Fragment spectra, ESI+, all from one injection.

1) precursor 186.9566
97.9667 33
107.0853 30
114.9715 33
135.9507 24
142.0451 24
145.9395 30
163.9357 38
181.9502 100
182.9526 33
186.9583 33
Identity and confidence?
Reads as inorganic or metal-containing ion. This scan alone may not settle the call. (p = 0.75). RT 0.8 min.

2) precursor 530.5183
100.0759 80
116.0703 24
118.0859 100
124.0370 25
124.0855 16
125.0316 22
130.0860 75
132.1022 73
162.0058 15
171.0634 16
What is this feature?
By mass alone: 118.0859 C5H12NO2+, 116.0703 C5H10NO2+. No formula scored well. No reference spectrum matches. RT 4.3 min.

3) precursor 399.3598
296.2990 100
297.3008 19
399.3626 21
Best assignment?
Composition C23H47N2O3+; not identified further. This scan alone may not settle the call. Some main peaks are unassigned, so the spectrum may be mixed. RT 5.8 min.

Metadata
MS platform: maXis
Sample metadata: run type: blank
Project: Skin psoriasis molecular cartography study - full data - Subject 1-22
